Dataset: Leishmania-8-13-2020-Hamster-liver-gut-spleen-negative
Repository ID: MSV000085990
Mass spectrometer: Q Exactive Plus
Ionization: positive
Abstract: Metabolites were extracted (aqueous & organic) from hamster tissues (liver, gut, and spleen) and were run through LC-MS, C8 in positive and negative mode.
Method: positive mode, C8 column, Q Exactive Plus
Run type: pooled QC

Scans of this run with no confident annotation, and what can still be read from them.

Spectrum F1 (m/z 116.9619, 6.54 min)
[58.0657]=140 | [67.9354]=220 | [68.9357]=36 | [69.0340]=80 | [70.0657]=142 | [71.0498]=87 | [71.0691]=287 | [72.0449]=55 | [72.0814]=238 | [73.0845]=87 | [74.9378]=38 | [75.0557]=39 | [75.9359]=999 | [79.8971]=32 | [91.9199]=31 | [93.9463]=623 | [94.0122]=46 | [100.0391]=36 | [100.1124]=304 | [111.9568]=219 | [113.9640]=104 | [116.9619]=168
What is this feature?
No confident match or formula.

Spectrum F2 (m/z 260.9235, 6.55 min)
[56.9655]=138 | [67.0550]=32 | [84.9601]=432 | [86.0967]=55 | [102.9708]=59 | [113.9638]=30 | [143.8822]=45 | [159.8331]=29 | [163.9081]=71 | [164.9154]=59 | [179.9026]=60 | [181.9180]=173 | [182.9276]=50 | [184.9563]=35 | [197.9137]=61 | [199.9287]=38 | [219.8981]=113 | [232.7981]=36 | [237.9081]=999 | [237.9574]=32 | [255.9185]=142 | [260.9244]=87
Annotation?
Reads as inorganic or metal-containing ion. Estimated probability 0.80.

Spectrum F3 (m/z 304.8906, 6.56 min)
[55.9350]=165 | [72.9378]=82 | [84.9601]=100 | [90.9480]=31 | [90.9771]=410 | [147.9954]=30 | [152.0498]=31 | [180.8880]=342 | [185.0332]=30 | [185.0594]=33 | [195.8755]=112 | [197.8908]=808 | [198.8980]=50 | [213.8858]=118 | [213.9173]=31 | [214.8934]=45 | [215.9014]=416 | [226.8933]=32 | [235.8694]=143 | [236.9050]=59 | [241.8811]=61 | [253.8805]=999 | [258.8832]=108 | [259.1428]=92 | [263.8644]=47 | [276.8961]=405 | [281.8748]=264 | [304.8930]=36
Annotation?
Reads as inorganic or metal-containing ion. Estimated probability 0.80.

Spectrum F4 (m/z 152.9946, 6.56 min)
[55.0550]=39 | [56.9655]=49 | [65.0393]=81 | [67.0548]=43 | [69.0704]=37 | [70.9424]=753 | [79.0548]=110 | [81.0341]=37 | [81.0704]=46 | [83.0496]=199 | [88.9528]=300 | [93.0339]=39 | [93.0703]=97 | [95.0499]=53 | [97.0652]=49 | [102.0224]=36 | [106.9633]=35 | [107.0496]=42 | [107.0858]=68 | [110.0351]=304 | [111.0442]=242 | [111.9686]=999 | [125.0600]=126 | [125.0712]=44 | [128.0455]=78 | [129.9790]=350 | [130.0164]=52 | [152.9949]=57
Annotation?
No confident match or formula.

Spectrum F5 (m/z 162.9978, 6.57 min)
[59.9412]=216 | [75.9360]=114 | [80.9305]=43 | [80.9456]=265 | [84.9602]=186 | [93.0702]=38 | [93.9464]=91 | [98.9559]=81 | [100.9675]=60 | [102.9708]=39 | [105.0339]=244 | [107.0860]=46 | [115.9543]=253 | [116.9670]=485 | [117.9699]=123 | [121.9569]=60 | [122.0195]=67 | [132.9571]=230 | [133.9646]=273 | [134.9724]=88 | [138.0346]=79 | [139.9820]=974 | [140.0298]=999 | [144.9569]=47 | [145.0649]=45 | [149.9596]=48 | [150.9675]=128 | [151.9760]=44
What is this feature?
Reads as inorganic or metal-containing ion. Estimated probability 0.80.

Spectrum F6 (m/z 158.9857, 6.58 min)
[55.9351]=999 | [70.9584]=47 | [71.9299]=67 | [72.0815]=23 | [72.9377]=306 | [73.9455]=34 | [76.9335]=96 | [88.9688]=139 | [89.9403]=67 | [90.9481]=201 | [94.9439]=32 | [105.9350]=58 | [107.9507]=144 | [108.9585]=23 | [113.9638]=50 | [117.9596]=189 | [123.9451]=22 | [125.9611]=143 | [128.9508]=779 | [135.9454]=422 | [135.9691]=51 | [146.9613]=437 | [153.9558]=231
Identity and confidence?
Reads as inorganic or metal-containing ion. Estimated probability 0.80.

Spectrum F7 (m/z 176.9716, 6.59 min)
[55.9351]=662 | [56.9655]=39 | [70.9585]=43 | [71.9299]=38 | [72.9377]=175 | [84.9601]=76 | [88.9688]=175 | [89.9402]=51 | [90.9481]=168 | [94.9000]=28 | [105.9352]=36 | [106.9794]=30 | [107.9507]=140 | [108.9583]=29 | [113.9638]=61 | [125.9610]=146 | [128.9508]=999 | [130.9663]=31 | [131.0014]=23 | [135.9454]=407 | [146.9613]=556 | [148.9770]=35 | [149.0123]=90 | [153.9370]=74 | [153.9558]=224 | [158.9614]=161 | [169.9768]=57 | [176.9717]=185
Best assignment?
Reads as inorganic or metal-containing ion. Estimated probability 0.80.

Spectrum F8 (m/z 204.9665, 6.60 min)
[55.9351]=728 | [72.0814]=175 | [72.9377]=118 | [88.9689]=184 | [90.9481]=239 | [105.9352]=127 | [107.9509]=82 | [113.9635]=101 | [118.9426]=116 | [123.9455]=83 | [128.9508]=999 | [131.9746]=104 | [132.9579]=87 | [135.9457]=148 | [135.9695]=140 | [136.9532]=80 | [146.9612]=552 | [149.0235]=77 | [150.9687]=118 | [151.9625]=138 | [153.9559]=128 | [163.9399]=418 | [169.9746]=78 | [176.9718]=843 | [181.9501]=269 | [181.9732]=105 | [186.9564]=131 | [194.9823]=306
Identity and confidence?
Reads as inorganic or metal-containing ion. Estimated probability 0.80.

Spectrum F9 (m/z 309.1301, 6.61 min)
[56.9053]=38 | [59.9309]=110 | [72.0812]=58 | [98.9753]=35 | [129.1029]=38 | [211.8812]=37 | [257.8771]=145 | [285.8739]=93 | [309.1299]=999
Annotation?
Fragments with one fitting formula: 129.1029 C6H13N2O+, 72.0812 C4H10N+.

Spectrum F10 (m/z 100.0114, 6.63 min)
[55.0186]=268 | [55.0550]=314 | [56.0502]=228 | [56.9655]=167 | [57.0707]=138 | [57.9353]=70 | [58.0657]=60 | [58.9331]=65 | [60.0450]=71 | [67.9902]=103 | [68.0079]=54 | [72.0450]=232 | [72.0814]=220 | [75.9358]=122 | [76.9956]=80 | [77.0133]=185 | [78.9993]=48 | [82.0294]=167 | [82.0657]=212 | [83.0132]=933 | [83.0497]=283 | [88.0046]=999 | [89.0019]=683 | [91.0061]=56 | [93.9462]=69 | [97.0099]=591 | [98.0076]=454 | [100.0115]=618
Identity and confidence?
No confident match or formula.

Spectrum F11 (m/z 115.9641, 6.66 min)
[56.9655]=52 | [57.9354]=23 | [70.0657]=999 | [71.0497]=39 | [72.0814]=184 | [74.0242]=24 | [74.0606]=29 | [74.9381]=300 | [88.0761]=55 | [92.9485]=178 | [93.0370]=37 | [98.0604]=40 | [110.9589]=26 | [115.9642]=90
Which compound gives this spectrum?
No confident match or formula.

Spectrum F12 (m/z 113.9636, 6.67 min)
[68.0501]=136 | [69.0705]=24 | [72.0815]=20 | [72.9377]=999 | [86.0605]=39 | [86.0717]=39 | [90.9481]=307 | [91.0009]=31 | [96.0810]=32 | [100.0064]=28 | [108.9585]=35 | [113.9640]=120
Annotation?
Likely iron adduct ion: FeC2H4NO+. Estimated probability 0.97.

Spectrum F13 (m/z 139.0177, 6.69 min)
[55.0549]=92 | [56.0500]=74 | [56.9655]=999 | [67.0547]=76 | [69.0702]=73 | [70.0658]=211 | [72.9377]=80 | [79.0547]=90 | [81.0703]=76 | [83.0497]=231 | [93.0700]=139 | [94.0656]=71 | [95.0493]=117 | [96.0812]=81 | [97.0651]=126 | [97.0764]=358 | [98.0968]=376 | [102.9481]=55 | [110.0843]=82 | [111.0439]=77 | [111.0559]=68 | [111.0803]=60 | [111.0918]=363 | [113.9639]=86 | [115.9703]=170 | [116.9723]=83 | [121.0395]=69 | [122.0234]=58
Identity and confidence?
Fragments with one fitting formula: 55.0549 C4H7+.

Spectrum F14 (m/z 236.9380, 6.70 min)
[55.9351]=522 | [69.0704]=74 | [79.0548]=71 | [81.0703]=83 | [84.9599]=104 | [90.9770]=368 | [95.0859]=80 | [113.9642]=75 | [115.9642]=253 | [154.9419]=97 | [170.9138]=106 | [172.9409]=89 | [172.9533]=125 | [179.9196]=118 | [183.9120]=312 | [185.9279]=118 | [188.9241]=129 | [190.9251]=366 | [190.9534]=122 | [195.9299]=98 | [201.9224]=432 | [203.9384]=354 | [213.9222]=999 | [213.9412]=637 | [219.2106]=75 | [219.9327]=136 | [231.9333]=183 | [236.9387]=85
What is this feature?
Reads as inorganic or metal-containing ion. Estimated probability 0.80.

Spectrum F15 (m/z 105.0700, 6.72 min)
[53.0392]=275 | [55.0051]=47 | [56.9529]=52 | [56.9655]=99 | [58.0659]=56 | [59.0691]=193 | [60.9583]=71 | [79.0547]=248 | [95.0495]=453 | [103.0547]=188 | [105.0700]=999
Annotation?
Ion formula C8H9+; adduct and structure open.

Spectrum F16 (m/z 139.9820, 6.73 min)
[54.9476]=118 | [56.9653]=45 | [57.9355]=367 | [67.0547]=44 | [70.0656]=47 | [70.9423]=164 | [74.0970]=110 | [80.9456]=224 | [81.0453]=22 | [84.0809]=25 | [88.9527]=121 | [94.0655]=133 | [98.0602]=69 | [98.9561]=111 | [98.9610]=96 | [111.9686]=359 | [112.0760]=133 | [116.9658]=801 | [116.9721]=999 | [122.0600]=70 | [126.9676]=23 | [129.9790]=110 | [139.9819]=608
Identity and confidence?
Reads as inorganic or metal-containing ion. Estimated probability 0.80.

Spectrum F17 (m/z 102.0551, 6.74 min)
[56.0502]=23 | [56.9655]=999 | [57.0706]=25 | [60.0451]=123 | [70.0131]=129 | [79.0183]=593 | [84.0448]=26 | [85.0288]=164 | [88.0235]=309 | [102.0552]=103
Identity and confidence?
Best ion formula, uncertain: C4H8NO2+. Much of the strong signal is not assigned to this ion.

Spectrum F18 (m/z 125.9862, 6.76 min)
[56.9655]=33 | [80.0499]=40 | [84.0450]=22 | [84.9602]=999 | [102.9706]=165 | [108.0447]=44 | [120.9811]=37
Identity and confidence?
Likely calcium adduct ion: CaC3H4NO2+. Estimated probability 0.65.

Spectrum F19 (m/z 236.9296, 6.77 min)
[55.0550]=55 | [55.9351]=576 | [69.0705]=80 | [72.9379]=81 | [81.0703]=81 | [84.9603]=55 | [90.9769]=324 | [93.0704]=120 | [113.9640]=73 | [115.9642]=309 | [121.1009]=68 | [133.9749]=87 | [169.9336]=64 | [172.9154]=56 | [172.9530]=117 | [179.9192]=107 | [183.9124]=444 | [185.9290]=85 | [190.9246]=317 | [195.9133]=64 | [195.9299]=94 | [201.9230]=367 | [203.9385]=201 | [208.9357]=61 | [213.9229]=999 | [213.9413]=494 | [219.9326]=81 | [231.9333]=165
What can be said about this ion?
Reads as inorganic or metal-containing ion. Estimated probability 0.80.
